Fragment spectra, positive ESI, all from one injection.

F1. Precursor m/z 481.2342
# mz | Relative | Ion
70.0658 | 344 | C4H8N+
96.0811 | 634 | C6H10N+
272.1278 | 107 | C16H18NO3+
329.1855 | 576 | C19H25N2O3+
424.1750 | 168 | C24H26NO6+
481.2328 | 999 | precursor
Interpretation: C27H33N2O6+; most likely C27H32N2O6 as [M+H]+. No structure assigned. RT = 1.9 min

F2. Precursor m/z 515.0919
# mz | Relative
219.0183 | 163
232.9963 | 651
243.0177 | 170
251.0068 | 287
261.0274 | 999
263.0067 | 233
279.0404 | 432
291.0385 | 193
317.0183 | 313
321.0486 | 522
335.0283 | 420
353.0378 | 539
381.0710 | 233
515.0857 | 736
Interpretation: Mass differences fit C6H10O5 to 353.0378, C6H12O6 to 335.0283. No confident formula. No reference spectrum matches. RT = 2.0 min

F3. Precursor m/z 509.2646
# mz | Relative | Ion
70.0658 | 178 | C4H8N+
96.0811 | 883 | C6H10N+
272.1277 | 138 | C16H18NO3+
298.1431 | 51 | C18H20NO3+
329.1855 | 999 | C19H25N2O3+
452.2069 | 58 | C26H30NO6+
509.2650 | 542 | precursor
Interpretation: C29H37N2O6+; most likely C29H36N2O6 as [M+H]+. No structure assigned. RT = 4.0 min

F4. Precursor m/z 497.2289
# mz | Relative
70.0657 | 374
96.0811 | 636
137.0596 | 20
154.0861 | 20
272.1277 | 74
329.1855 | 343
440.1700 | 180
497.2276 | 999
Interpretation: Candidate ion formulas, none certain: C27H33N2O7+ (97% of fragment height). The first would be C27H32N2O7 as [M+H]+. Under C27H33N2O7+: fragment formulas: 440.1700 C24H26NO7+, 329.1855 C19H25N2O3+, 272.1277 C16H18NO3+, 96.0811 C6H10N+, 70.0657 C4H8N+. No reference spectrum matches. RT = 1.9 min

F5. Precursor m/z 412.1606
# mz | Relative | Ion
113.0235 | 449 | C5H5O3+
121.0650 | 999 | C8H9O+
138.0913 | 736 | C8H12NO+
Interpretation: C19H26NO9+; most likely C19H25NO9 as [M+H]+. No structure assigned. RT = 2.3 min

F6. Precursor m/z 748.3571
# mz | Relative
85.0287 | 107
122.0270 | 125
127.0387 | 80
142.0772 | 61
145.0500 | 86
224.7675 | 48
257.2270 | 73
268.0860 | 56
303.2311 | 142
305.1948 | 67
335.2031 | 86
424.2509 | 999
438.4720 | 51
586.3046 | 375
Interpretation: Mass differences fit C6H10O5 to 586.3046, C12H20O10 to 424.2509. Low-mass fragments fit 85.0287 C4H5O2+. No confident formula. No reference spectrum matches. RT = 4.3 min

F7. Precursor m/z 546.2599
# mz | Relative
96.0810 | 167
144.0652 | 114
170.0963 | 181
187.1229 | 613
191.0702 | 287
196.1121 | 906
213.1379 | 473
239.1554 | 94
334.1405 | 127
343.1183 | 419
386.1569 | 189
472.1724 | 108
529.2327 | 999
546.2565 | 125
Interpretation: Mass differences fit NH3 to 529.2327. Candidate ion formulas, none certain: C31H36N3O6+ (84% of fragment height); C28H37FN3O7+ (93% of fragment height); C26H41N3NaO6S+ (93% of fragment height). Under C31H36N3O6+: fragment formulas: 529.2327 C31H33N2O6+, 343.1183 C19H19O6+, 334.1405 C16H20N3O5+, 239.1554 C16H19N2+, 213.1379 C14H17N2+, 196.1121 C14H14N+, 191.0702 C11H11O3+, 187.1229 C12H15N2+, 170.0963 C12H12N+, 144.0652 C6H10NO3+, 96.0810 C6H10N+. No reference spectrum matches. RT = 4.0 min

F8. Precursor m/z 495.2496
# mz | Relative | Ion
70.0658 | 144 | C4H8N+
96.0811 | 440 | C6H10N+
272.1277 | 99 | C16H18NO3+
329.1853 | 872 | C19H25N2O3+
438.1916 | 104 | C25H28NO6+
495.2495 | 999 | precursor
Interpretation: Best ion formula, uncertain: C28H35N2O6+. RT = 1.9 min

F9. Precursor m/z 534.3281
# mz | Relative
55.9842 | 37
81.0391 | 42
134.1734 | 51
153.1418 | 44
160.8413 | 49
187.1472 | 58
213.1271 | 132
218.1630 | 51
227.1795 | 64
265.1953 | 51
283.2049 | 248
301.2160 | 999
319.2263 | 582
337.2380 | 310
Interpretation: C26H48NO10+; most likely C26H44O10 as [M+NH4]+. No structure assigned. Much of the strong signal is not assigned to this ion. RT = 4.4 min

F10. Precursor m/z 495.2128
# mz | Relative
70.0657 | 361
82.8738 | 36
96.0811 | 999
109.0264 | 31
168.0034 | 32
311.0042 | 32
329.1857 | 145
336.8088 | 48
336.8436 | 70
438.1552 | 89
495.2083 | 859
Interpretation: Low-mass fragments fit 96.0811 C6H10N+, 70.0657 C4H8N+. Commonly read as 70.0657 (proline immonium), though other structures fit. Candidate ion formulas, none certain: C27H31N2O7+ (57% of fragment height). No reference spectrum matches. RT = 3.3 min

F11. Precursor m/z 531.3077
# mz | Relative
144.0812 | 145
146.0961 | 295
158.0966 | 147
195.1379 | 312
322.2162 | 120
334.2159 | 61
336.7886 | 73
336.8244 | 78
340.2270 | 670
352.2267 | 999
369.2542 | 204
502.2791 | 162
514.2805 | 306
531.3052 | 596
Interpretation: Mass differences fit NH3 to 514.2805, C6H10O5 to 369.2542. Low-mass fragments fit 158.0966 C11H12N+, 146.0961 C10H12N+, 144.0812 C10H10N+. Candidate ion formulas, none certain: C29H43N2O7+ (83% of fragment height); C30H47N2O2S2+ (83% of fragment height). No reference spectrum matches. RT = 4.5 min

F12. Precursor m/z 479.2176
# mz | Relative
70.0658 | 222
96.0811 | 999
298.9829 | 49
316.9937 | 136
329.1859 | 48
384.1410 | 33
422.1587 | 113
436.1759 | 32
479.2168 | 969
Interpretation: Candidate ion formulas, none certain: C27H31N2O6+ (65% of fragment height). The first would be C27H30N2O6 as [M+H]+. Under C27H31N2O6+: main product ions: 422.1587 C24H24NO6+, 329.1859 C19H25N2O3+, 96.0811 C6H10N+, 70.0658 C4H8N+. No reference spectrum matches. RT = 2.0 min

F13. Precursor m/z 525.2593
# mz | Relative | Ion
70.0657 | 264 | C4H8N+
96.0811 | 999 | C6H10N+
272.1284 | 51 | C16H18NO3+
329.1860 | 116 | C19H25N2O3+
345.1803 | 331 | C19H25N2O4+
468.2008 | 92 | C26H30NO7+
507.2483 | 36 | 
508.2590 | 33 | 
525.2594 | 579 | precursor
Interpretation: Best ion formula, uncertain: C29H37N2O7+. RT = 2.0 min

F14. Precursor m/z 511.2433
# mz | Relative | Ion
70.0657 | 216 | C4H8N+
96.0811 | 623 | C6H10N+
331.1938 | 30 | 
345.1804 | 780 | C19H25N2O4+
493.2349 | 27 | 
494.2393 | 110 | C28H34N2O6+•
511.2430 | 999 | precursor
Interpretation: Best ion formula, uncertain: C28H35N2O7+. RT = 3.8 min.
Chance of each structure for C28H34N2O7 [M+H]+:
  CCOC(=O)N1CCC(C2OCc3cc(-c4ccc(C(=O)N5CCOC(CO)C5)cc4)ccc3O2)CC1 (0.10)
  other (0.90)

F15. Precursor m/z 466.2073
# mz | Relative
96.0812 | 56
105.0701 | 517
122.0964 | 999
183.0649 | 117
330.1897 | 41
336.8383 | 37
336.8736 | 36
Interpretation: Candidate ion formulas, none certain: C23H32NO9+ (60% of fragment height). Under C23H32NO9+: assigned ions: 183.0649 C9H11O4+, 105.0701 C8H9+. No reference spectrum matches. RT = 2.0 min

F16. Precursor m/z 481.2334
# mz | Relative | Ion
70.0658 | 393 | C4H8N+
96.0812 | 698 | C6H10N+
272.1279 | 79 | C16H18NO3+
329.1853 | 431 | C19H25N2O3+
336.8253 | 40 | 
336.8820 | 23 | 
424.1751 | 187 | C24H26NO6+
468.3492 | 23 | 
481.2327 | 999 | precursor
Interpretation: C27H33N2O6+; most likely C27H32N2O6 as [M+H]+. No structure assigned. RT = 2.4 min

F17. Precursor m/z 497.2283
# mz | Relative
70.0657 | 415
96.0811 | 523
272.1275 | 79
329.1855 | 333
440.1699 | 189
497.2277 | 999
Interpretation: Candidate ion formulas, none certain: C27H33N2O7+ (100% of fragment height). The first would be C27H32N2O7 as [M+H]+. Under C27H33N2O7+: peaks explained: 440.1699 C24H26NO7+, 329.1855 C19H25N2O3+, 272.1275 C16H18NO3+, 96.0811 C6H10N+, 70.0657 C4H8N+. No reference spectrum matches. RT = 2.3 min

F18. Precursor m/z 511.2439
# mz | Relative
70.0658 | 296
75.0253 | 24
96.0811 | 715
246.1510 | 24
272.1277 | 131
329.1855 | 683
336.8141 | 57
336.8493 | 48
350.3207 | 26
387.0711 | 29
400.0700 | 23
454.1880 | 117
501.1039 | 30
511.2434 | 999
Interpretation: Candidate ion formulas, none certain: C28H35N2O7+ (67% of fragment height). Under C28H35N2O7+: peaks explained: 454.1880 C25H28NO7+, 329.1855 C19H25N2O3+, 272.1277 C16H18NO3+, 96.0811 C6H10N+, 70.0658 C4H8N+. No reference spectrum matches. RT = 2.4 min

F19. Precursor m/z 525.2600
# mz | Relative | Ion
70.0658 | 222 | C4H8N+
96.0811 | 999 | C6H10N+
298.1432 | 36 | 
345.1803 | 976 | C19H25N2O4+
507.2493 | 63 | C29H35N2O6+
508.2554 | 90 | 
525.2591 | 985 | precursor
Interpretation: Best ion formula, uncertain: C29H37N2O7+. RT = 4.1 min

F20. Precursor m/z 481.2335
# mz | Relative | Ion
70.0657 | 273 | C4H8N+
96.0811 | 829 | C6H10N+
272.1277 | 91 | C16H18NO3+
329.1854 | 552 | C19H25N2O3+
424.1748 | 160 | C24H26NO6+
481.2328 | 999 | precursor
Interpretation: C27H33N2O6+; most likely C27H32N2O6 as [M+H]+. No structure assigned. RT = 3.5 min

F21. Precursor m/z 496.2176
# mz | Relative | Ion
70.0658 | 37 | 
96.0810 | 142 | C6H10N+
97.0845 | 33 | 
105.0701 | 519 | C8H9+
122.0964 | 999 | C8H12N+
213.0766 | 85 | C10H13O5+
329.1852 | 145 | 
330.1895 | 258 | 
439.1970 | 53 | C22H31O9+
Interpretation: Best ion formula, uncertain: C24H34NO10+. RT = 2.0 min

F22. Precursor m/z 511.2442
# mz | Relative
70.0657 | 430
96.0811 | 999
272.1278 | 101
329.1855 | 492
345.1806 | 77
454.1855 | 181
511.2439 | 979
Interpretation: Candidate ion formulas, none certain: C28H35N2O7+ (100% of fragment height). Under C28H35N2O7+: fragment formulas: 454.1855 C25H28NO7+, 345.1806 C19H25N2O4+, 329.1855 C19H25N2O3+, 272.1278 C16H18NO3+, 96.0811 C6H10N+, 70.0657 C4H8N+. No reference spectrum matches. RT = 1.9 min

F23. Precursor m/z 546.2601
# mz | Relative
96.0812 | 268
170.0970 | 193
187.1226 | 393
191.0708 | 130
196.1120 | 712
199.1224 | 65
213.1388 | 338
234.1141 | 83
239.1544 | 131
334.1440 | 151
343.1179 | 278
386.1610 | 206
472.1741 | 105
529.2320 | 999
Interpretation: Candidate ion formulas, none certain: C31H36N3O6+ (85% of fragment height). Under C31H36N3O6+: main product ions: 529.2320 C31H33N2O6+, 472.1741 C28H26NO6+, 386.1610 C21H24NO6+, 343.1179 C19H19O6+, 334.1440 C21H20NO3+, 239.1544 C16H19N2+, 213.1388 C14H17N2+, 199.1224 C13H15N2+, 196.1120 C14H14N+, 191.0708 C11H11O3+, 187.1226 C12H15N2+, 170.0970 C12H12N+, 96.0812 C6H10N+. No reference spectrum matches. RT = 3.6 min

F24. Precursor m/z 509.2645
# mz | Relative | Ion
70.0658 | 169 | C4H8N+
96.0811 | 466 | C6H10N+
272.1273 | 113 | C16H18NO3+
329.1854 | 999 | C19H25N2O3+
452.2057 | 73 | C26H30NO6+
509.2646 | 499 | precursor
Interpretation: Best ion formula, uncertain: C29H37N2O6+. RT = 2.0 min

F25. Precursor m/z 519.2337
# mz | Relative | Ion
85.0289 | 85 | C4H5O2+
137.0598 | 125 | C8H9O2+
144.0806 | 119 | C10H10N+
179.0702 | 121 | C10H11O3+
228.1017 | 294 | C14H14NO2+
278.1172 | 571 | C18H16NO2+
280.1333 | 182 | C18H18NO2+
292.1333 | 253 | C19H18NO2+
304.1323 | 316 | 
321.1591 | 804 | C20H21N2O2+
322.1435 | 81 | C20H20NO3+
340.1538 | 999 | C20H22NO4+
502.2068 | 991 | C26H32NO9+
519.2335 | 125 | precursor
Interpretation: Best ion formula, uncertain: C26H35N2O9+. RT = 3.9 min

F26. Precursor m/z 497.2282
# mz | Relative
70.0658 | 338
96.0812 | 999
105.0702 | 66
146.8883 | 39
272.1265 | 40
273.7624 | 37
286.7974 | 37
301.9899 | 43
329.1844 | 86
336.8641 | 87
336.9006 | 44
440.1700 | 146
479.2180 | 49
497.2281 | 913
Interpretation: Candidate ion formulas, none certain: C27H33N2O7+ (64% of fragment height). The first would be C27H32N2O7 as [M+H]+. Under C27H33N2O7+: fragment formulas: 479.2180 C27H31N2O6+, 440.1700 C24H26NO7+, 105.0702 C8H9+, 96.0812 C6H10N+, 70.0658 C4H8N+. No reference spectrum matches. RT = 3.0 min

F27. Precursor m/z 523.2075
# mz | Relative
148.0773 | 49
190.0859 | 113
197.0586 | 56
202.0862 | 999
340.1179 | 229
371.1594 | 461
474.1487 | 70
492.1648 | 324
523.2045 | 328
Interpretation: Mass differences fit CH5N to 492.1648. Candidate ion formulas, none certain: C20H35N4O10S+ (93% of fragment height). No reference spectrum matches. RT = 2.3 min

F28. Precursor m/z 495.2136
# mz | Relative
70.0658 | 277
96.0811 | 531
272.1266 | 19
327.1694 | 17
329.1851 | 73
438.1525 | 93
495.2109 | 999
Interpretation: Low-mass fragments fit 96.0811 C6H10N+, 70.0658 C4H8N+. Commonly read as 70.0658 (proline immonium), though other structures fit. No confident formula. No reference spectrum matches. RT = 1.9 min

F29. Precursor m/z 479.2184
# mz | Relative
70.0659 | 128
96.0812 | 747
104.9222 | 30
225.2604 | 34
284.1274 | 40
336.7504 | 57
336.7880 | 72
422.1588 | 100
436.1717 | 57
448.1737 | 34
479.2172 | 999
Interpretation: Low-mass fragments fit 96.0812 C6H10N+. Candidate ion formulas, none certain: C27H31N2O6+ (46% of fragment height). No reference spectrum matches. RT = 3.3 min

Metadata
Sample origin: Areca catechu
Instrument: Orbitrap Fusion
Setting: botanical garden, adult live plants
Material: stem
Project: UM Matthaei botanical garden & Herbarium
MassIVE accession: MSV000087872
